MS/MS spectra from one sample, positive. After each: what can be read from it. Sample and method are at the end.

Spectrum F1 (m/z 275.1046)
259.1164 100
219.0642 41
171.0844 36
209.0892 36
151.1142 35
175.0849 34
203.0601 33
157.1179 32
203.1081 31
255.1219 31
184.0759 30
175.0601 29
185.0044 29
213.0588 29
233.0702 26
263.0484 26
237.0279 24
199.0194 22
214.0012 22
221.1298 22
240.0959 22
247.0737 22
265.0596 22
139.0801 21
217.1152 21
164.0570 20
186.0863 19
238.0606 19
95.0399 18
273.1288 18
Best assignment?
Losses from the precursor: C2H4 to 247.0737, C6H12O6 to 95.0399. Formula: undetermined. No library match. Elutes at 49 s.

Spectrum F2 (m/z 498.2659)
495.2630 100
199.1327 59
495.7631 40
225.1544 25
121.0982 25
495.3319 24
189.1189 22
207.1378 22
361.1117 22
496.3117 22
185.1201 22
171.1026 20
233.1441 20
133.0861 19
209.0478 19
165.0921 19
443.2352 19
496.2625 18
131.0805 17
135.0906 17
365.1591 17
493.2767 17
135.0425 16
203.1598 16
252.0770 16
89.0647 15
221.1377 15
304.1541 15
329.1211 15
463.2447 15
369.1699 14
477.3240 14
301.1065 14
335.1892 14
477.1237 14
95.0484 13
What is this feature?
Small ions: 133.0861 C6H13O3+, 131.0805 C5H11N2O2+. Often a marker: 133.0861 (polyethylene glycol unit); isomers are possible. Formula: undetermined. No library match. Elutes at 245 s.

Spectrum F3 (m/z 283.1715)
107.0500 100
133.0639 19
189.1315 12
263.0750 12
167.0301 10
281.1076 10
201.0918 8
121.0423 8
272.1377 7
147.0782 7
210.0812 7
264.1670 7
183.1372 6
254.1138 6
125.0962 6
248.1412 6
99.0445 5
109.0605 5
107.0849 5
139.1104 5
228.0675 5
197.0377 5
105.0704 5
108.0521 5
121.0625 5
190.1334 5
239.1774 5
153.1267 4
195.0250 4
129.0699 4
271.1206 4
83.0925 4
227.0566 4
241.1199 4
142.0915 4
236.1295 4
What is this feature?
Small ions: 125.0962 C8H13O+, 107.0849 C8H11+, 99.0445 C5H7O2+. Formula: undetermined. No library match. Elutes at 250 s.

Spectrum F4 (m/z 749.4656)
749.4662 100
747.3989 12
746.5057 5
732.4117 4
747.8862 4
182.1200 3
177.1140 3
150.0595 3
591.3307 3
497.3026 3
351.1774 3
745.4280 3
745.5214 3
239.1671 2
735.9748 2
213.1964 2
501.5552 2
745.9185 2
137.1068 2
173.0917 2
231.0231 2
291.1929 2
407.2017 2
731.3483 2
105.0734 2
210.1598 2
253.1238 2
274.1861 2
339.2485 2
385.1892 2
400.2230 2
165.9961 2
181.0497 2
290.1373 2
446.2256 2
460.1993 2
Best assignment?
Small ions: 173.0917 C7H13N2O3+, 137.1068 C8H13N2+. Formula: undetermined. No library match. Elutes at 260 s.

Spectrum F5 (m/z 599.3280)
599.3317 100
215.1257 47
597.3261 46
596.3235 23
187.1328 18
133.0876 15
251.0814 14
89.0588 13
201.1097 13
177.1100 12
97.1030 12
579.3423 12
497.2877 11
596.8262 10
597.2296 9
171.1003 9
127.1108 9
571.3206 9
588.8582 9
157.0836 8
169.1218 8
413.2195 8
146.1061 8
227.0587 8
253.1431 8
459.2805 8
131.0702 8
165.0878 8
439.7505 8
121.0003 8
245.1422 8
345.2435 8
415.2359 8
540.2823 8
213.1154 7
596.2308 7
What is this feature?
Small ions: 131.0702 C6H11O3+, 89.0588 C4H9O2+. Often a marker: 89.0588 (polyethylene glycol unit); isomers are possible. Formula: undetermined. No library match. Elutes at 269 s.

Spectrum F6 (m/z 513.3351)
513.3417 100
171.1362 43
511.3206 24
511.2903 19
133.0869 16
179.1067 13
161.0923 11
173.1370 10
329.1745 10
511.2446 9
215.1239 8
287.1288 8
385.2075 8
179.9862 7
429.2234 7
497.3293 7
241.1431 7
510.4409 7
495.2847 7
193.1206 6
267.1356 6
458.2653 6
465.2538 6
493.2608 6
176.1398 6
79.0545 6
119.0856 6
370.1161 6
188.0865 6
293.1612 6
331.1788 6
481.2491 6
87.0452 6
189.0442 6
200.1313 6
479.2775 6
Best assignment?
Small ions: 119.0856 C9H11+, 79.0545 C6H7+. Formula: undetermined. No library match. Elutes at 289 s.

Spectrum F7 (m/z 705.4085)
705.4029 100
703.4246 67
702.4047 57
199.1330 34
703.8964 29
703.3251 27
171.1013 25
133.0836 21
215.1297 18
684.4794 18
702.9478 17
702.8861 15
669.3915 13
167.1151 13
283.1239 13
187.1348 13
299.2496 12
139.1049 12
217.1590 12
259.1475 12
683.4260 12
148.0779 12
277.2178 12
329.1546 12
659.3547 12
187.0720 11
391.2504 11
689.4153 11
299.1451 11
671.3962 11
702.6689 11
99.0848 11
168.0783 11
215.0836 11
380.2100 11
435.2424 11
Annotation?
Small ions: 171.1013 C9H15O3+. Formula: undetermined. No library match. Elutes at 308 s.

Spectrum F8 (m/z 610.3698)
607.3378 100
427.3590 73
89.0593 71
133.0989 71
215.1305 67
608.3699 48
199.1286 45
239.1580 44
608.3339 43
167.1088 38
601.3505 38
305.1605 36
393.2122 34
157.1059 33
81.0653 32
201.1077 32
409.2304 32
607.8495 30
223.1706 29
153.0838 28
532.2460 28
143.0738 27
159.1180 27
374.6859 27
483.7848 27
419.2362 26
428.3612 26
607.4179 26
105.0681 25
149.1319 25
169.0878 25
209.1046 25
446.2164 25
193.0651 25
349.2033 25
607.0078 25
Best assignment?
Small ions: 149.1319 C11H17+, 89.0593 C4H9O2+. Often a marker: 89.0593 (polyethylene glycol unit); isomers are possible. Formula: undetermined. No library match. Elutes at 310 s.
